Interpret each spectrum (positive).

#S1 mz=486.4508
300.2520 999 C17H34NO3+ (C12H26O lost)
428.2116 448
468.4375 154 C29H58NO3+ (H2O lost)
282.2428 61
Tentatively the lipid Cer 29:0;O3 (C29H59NO4, [M+H]+). Retention 744 s.

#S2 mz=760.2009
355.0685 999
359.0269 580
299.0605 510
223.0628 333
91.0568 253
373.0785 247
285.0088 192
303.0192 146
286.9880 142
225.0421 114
Reads as siloxane background ion. Retention 810 s.

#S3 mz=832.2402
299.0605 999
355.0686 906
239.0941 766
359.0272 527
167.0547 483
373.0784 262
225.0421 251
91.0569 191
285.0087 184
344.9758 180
Reads as siloxane background ion. Retention 812 s.

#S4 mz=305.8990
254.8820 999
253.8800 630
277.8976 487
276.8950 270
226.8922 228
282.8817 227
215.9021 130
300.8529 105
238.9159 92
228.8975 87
Reads as inorganic or metal-containing ion. Retention 856 s.

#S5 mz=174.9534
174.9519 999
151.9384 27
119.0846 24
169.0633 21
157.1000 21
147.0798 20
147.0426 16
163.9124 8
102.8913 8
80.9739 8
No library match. No confident formula. Retention 912 s.

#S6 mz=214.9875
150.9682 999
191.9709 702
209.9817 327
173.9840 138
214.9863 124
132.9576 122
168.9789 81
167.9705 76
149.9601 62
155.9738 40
Reads as inorganic or metal-containing ion. Retention 922 s.

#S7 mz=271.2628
271.2623 999 C17H35O2+ precursor
103.0749 112 C5H11O2+ (C12H24 lost)
117.0904 79 C6H13O2+ (C11H22 lost)
83.0851 60 C6H11+ (C11H24O2 lost)
57.0696 57 C4H9+
97.1008 48 C7H13+ (C10H22O2 lost)
211.1113 42
139.1115 41 C9H15O+ (C8H20O lost)
71.0853 40 C5H11+
121.0275 38
Ion C17H35O2+, likely [M+H]+ of C17H34O2; structure open. Retention 928 s.
Ranked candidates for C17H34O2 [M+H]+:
- 0.11 Methyl hexadecanoate, CCCCCCCCCCCCCCCC(=O)OC
- 0.07 Ethyl pentadecanoate, CCCCCCCCCCCCCCC(=O)OCC
- 0.82 something else

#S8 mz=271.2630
271.2621 999 C17H35O2+ precursor
103.0742 139 C5H11O2+ (C12H24 lost)
117.0905 65 C6H13O2+ (C11H22 lost)
71.0852 60 C5H11+
135.1161 56 C10H15+ (C7H20O2 lost)
115.0746 45 C6H11O2+ (C11H24 lost)
185.0435 43
56.0362 36
57.0696 34 C4H9+
105.0145 33
Best ion formula, uncertain: C17H35O2+. Retention 961 s.
Ranked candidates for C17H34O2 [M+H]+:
- 0.14 dodecyl pentanoate, CCCCCCCCCCCCOC(=O)CCCC
- 0.07 Methyl hexadecanoate, CCCCCCCCCCCCCCCC(=O)OC
- 0.79 something else

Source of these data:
Mass spectrometer: LTQ Orbitrap Elite
Study design: Marine dissolved organic matter was collected from a pier over a diel cycle in 2022 and profiled by non-targeted LC-MS/MS in positive mode.
Run type: standard
Method: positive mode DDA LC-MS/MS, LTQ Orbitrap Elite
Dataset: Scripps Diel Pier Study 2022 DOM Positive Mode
